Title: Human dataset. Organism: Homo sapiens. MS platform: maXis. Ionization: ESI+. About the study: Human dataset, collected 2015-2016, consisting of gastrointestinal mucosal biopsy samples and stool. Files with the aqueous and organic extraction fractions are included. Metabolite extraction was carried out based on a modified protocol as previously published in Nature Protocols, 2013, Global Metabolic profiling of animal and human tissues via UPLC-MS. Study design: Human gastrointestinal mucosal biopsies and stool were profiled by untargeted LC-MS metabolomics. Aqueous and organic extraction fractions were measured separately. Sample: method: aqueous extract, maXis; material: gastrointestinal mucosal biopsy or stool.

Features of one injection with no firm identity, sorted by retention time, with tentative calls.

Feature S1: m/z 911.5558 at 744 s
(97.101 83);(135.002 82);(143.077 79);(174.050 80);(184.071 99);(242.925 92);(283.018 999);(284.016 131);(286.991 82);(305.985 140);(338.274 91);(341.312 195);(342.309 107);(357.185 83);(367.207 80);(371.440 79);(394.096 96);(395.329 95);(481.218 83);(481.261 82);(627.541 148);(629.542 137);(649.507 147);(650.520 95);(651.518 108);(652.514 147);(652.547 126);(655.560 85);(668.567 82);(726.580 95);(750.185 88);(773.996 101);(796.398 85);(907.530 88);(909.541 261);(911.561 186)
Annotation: A weak lead: PI 38:4, C47H83O13P, [M+Na]+. What was isolated is the M+2 isotope of that ion.

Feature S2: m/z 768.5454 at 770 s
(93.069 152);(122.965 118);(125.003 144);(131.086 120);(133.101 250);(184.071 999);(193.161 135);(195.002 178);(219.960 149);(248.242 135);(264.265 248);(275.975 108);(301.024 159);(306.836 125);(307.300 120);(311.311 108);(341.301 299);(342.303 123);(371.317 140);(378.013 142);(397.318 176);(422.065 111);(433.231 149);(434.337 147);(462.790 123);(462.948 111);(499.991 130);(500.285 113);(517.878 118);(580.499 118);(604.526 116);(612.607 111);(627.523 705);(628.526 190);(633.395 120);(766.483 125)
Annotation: Ion formula probably C43H79NO8P+. A better scan would help confirm this.
Peak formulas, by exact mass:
- 93.069: C7H9+
- 131.086: C10H11+
- 133.101: C10H13+
- 184.071: C5H15NO4P+
- 307.300: C21H39O+
- 433.231: C21H38O7P+
- 434.337: C23H49NO4P+
- 604.526: C38H70NO4+
- 612.607: C42H78NO+

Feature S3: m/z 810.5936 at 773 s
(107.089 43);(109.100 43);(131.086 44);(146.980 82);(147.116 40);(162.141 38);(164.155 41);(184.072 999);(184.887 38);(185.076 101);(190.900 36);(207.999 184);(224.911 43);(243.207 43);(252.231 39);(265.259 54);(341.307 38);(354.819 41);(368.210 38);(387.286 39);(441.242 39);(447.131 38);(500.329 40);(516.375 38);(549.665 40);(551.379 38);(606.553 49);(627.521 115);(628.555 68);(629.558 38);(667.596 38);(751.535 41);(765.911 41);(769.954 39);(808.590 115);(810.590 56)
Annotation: Likely the lipid PC 38:4 (C46H84NO8P, [M+H]+).
Peak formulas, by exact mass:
- 109.100: C8H13+
- 131.086: C10H11+
- 184.072: C5H15NO4P+
- 207.999: C5H7NO6P+
- 606.553: C35H77NO4P+
- 810.590: C46H85NO8P+ (precursor)

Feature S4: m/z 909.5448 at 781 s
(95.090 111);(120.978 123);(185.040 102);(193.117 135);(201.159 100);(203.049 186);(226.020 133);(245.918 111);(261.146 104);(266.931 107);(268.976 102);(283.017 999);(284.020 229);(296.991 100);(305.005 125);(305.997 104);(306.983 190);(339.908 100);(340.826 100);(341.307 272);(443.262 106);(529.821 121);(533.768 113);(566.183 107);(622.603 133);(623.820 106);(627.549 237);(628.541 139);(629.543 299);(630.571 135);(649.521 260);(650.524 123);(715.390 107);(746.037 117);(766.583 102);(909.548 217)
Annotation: Likely the lipid PI 38:4 (C47H83O13P, [M+Na]+).
Peak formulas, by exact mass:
- 120.978: C2HO6+
- 341.307: C21H41O3+
- 909.548: C47H83NaO13P+ (precursor)
